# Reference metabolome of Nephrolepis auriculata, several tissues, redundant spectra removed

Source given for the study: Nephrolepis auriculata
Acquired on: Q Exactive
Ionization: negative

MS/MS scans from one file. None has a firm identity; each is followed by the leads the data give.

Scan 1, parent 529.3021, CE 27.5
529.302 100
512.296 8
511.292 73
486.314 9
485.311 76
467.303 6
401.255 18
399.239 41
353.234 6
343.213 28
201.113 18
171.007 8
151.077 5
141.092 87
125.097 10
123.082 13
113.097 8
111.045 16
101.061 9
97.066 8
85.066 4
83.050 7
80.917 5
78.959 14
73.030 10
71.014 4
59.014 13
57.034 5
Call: Likely formula C27H46O10 ([M-H]-, ion C27H45O10-).
Annotated peaks: 57.034 C3H5O- | 59.014 C2H3O2- | 71.014 C3H3O2- | 73.030 C3H5O2- | 83.050 C5H7O- | 85.066 C5H9O- | 97.066 C6H9O- | 101.061 C5H9O2- | 111.045 C6H7O2- | 113.097 C7H13O- | 123.082 C8H11O- | 125.097 C8H13O- | 141.092 C8H13O2- | 151.077 C9H11O2- | 353.234 C20H33O5- loss of C7H12O5 | 401.255 C21H37O7- loss of C6H8O3 | 467.303 C26H43O7- loss of CH2O3 | 511.292 C27H43O9- loss of H2O | 529.302 C27H45O10- (precursor)

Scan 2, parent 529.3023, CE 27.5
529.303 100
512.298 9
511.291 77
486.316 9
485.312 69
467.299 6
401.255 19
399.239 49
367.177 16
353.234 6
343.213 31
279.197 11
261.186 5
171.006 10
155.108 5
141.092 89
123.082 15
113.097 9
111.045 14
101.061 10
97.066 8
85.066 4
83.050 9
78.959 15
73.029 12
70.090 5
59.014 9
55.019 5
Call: Likely formula C27H46O10 ([M-H]-, ion C27H45O10-).
Annotated peaks: 55.019 C3H3O- | 59.014 C2H3O2- | 73.029 C3H5O2- | 83.050 C5H7O- | 85.066 C5H9O- | 97.066 C6H9O- | 101.061 C5H9O2- | 111.045 C6H7O2- | 113.097 C7H13O- | 123.082 C8H11O- | 141.092 C8H13O2- | 155.108 C9H15O2- | 261.186 C17H25O2- | 279.197 C17H27O3- | 343.213 C18H31O6- loss of C9H14O4 | 353.234 C20H33O5- loss of C7H12O5 | 367.177 C19H27O7- loss of C8H18O3 | 401.255 C21H37O7- loss of C6H8O3 | 485.312 C26H45O8- loss of CO2 | 529.303 C27H45O10- (precursor)

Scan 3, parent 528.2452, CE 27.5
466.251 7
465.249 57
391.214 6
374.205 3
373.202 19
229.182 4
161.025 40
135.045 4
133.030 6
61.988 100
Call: Best ion formula, uncertain: C25H38NO11-.
Annotated peaks: 133.030 C8H5O2- | 135.045 C8H7O2- | 161.025 C9H5O3- | 229.182 C13H25O3- | 373.202 C22H29O5- loss of C3H9NO6 | 391.214 C22H31O6- loss of C3H7NO5

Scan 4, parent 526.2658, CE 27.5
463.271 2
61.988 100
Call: Best ion formula, uncertain: C26H40NO10-.

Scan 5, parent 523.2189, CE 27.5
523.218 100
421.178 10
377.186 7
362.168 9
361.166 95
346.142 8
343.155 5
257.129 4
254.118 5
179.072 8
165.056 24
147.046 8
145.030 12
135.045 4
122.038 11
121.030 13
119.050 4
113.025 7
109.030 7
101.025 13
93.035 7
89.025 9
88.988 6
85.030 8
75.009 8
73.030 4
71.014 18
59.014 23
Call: Tentatively Secoisolariciresinol monoglucoside, COc1cc(CC(CO)C(COC2OC(CO)C(O)C(O)C2O)Cc2ccc(O)c(OC)c2)ccc1O or a related isomer (C26H36O11, [M-H]-).
Annotated peaks: 59.014 C2H3O2- | 71.014 C3H3O2- | 73.030 C3H5O2- | 75.009 C2H3O3- | 85.030 C4H5O2- | 88.988 C2HO4- | 89.025 C3H5O3- | 93.035 C6H5O- | 101.025 C4H5O3- | 109.030 C6H5O2- | 113.025 C5H5O3- | 119.050 C8H7O- | 121.030 C7H5O2- | 122.038 C7H6O2-• | 135.045 C8H7O2- | 145.030 C9H5O2- | 147.046 C9H7O2- | 165.056 C9H9O3- | 179.072 C10H11O3- | 361.166 C20H25O6- loss of C6H10O5 | 523.218 C26H35O11- (precursor)
Ranked candidates for C26H36O11 [M-H]-: Secoisolariciresinol monoglucoside, COc1cc(CC(CO)C(COC2OC(CO)C(O)C(O)C2O)Cc2ccc(O)c(OC)c2)ccc1O: 0.55 | not listed: 0.45

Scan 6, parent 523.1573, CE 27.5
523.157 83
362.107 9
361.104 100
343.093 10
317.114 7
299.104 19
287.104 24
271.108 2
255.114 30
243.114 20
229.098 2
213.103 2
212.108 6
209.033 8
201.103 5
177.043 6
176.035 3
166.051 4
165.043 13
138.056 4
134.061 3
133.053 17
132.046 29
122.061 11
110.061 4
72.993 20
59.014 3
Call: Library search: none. No confident formula. Fragments with one fitting formula: 122.061 C7H8NO-, 72.993 C2HO3-.

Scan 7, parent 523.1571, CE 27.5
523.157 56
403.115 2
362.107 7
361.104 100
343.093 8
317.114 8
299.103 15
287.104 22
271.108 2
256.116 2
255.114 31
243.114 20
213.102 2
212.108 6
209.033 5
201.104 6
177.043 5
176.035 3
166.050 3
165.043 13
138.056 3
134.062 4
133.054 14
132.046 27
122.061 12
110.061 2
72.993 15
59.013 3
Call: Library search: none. No confident formula. Fragments with one fitting formula: 132.046 C8H6NO-, 122.061 C7H8NO-, 72.993 C2HO3-.

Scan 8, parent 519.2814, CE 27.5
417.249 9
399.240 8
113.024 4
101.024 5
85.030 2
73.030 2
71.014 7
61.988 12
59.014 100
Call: Best ion formula, uncertain: C25H43O11-.
Annotated peaks: 59.014 C2H3O2- | 71.014 C3H3O2- | 101.024 C4H5O3- | 113.024 C5H5O3- | 399.240 C21H35O7- loss of C4H8O4 | 417.249 C21H37O8- loss of C4H6O3

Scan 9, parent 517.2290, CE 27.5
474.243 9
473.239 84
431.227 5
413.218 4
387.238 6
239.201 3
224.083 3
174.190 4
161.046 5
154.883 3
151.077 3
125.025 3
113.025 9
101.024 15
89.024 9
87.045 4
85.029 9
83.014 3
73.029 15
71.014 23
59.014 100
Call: Likely formula C24H38O12 ([M-H]-, ion C24H37O12-).
Annotated peaks: 59.014 C2H3O2- | 71.014 C3H3O2- | 73.029 C3H5O2- | 85.029 C4H5O2- | 89.024 C3H5O3- | 101.024 C4H5O3- | 113.025 C5H5O3- | 161.046 C6H9O5-

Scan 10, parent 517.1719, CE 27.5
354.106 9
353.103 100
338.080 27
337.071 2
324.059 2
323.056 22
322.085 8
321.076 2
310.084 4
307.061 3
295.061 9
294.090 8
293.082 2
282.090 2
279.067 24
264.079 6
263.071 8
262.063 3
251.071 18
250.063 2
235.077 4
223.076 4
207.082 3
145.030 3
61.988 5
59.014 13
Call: Likely formula C26H30O11 ([M-H]-, ion C26H29O11-).
Annotated peaks: 59.014 C2H3O2- | 235.077 C16H11O2- | 251.071 C16H11O3- | 263.071 C17H11O3- | 279.067 C17H11O4- | 295.061 C17H11O5- | 323.056 C18H11O6- loss of C8H18O5 | 353.103 C20H17O6- loss of C6H12O5

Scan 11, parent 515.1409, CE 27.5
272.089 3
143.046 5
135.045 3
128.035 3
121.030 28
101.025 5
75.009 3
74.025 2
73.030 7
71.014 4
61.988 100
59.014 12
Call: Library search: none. No confident formula. Fragments with one fitting formula: 121.030 C7H5O2-, 73.030 C3H5O2-, 59.014 C2H3O2-.

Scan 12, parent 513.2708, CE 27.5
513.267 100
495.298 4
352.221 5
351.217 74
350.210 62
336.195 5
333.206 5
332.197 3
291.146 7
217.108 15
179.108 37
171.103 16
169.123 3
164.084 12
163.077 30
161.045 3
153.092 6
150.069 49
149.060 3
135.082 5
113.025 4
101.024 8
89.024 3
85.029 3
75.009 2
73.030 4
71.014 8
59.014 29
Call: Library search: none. No confident formula. Fragments with one fitting formula: 171.103 C9H15O3-, 135.082 C9H11O-, 113.025 C5H5O3-, 101.024 C4H5O3-, 71.014 C3H3O2-, 59.014 C2H3O2-.

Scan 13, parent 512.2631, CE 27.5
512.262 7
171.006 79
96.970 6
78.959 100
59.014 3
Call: Tentatively the lipid LPS 16:0;O (C22H44NO10P, [M-H]-).
Annotated peaks: 78.959 O3P- | 96.970 H2O4P- | 171.006 C3H8O6P- | 512.262 C22H43NO10P- (precursor)

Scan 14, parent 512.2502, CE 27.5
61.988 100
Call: Best ion formula, uncertain: C25H38NO10-.

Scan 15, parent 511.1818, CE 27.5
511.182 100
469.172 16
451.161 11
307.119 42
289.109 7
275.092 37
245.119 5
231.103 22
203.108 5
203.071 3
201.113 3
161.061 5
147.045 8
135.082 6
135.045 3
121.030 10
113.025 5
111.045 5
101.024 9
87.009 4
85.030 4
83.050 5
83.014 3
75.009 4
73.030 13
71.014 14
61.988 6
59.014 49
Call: Best ion formula, uncertain: C24H31O12-.
Annotated peaks: 59.014 C2H3O2- | 71.014 C3H3O2- | 73.030 C3H5O2- | 75.009 C2H3O3- | 83.014 C4H3O2- | 83.050 C5H7O- | 85.030 C4H5O2- | 87.009 C3H3O3- | 101.024 C4H5O3- | 111.045 C6H7O2- | 113.025 C5H5O3- | 121.030 C7H5O2- | 135.045 C8H7O2- | 135.082 C9H11O- | 147.045 C9H7O2- | 161.061 C10H9O2- | 201.113 C10H17O4- | 203.071 C12H11O3- | 203.108 C13H15O2- | 231.103 C14H15O3- | 245.119 C15H17O3- | 275.092 C15H15O5- | 289.109 C16H17O5- | 307.119 C16H19O6- | 469.172 C22H29O11- loss of C2H2O | 511.182 C24H31O12- (precursor)
